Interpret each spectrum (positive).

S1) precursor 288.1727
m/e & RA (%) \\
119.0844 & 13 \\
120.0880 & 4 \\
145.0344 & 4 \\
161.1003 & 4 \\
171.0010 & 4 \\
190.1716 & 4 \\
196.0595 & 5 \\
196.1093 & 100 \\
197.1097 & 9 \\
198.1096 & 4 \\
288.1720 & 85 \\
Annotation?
Ranked ion formulas (unconfirmed): C14H27NO3P+ (score 0.33, explains 67%); C13H26N3O2S+ (score 0.10, explains 67%). RT 6.9 min.

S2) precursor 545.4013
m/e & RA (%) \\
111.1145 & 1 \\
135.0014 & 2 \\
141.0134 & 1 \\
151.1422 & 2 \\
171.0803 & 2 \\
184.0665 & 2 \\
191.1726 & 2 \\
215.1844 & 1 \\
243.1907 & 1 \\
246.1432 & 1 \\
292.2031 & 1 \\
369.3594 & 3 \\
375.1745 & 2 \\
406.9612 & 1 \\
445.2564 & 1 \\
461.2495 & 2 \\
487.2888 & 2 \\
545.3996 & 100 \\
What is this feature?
Tentative composition C28H58NaO8+. This ion alone may not settle the call. RT 7.2 min.

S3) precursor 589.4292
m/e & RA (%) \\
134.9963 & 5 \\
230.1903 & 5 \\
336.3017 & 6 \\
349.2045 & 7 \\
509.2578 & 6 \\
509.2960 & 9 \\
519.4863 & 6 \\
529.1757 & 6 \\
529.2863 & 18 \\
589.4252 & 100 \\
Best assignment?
Ion formula C30H62NaO9+; adduct and structure open. This ion alone may not settle the call. RT 7.2 min.

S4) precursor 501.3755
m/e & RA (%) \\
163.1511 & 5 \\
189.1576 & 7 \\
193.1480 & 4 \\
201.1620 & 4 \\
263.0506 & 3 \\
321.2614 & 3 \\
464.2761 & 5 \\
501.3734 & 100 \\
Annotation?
Tentative composition C26H54NaO7+. This ion alone may not settle the call. RT 7.2 min.

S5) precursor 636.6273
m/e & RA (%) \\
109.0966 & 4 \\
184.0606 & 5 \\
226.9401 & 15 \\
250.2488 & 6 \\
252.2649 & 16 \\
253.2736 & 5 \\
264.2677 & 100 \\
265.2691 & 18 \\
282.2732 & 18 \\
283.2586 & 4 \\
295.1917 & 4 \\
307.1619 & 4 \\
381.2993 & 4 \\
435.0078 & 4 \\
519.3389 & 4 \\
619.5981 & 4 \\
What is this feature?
A weak lead: Cer 41:1;O2, C41H81NO3, [M+H]+. (p = 0.53). RT 7.7 min.
Peak assignments: 619.5981 C41H79O3+ | 283.2586 C18H35O2+ | 264.2677 C18H34N+ | 252.2649 C17H34N+ | 250.2488 C17H32N+

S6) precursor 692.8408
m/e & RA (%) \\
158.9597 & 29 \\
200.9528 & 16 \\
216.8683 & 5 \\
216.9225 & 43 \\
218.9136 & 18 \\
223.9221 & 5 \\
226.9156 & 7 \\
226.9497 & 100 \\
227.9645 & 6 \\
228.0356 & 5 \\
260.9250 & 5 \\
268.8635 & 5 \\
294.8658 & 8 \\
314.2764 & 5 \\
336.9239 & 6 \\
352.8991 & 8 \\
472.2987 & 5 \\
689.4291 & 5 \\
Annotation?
Reads as inorganic or metal-containing ion. (p = 0.80). RT 9.0 min.

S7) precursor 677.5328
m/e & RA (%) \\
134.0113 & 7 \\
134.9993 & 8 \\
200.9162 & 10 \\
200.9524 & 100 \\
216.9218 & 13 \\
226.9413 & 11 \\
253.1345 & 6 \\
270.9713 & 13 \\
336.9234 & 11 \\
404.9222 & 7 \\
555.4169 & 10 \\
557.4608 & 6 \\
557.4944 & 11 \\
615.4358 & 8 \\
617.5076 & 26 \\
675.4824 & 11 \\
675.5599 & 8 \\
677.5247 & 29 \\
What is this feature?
Precursor loses C2H4O2 to 617.5076. RT 9.2 min.

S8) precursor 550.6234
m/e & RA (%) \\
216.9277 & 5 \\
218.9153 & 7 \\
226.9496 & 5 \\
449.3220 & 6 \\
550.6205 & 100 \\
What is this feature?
Tentative composition C38H80N+. This scan alone may not settle the call. RT 10.0 min.

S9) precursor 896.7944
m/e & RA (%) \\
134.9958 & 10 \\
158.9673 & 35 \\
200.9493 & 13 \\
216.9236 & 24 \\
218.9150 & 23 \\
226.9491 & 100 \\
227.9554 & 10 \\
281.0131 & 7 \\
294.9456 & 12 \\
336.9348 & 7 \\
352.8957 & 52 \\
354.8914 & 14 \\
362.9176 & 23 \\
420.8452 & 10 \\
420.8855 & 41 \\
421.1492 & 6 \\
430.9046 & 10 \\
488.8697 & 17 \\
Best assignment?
Reads as salt cluster ion (C12H12O24ClNa14+). (p = 0.59). RT 10.3 min.

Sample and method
Source given for the study: animalia
MS platform: maXis
Preparation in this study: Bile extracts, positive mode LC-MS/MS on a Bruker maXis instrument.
Method: positive mode LC-MS/MS, maXis
Material: bile
Dataset: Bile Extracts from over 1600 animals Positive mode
Keywords: Bile Acids, Animals, Bile Salts
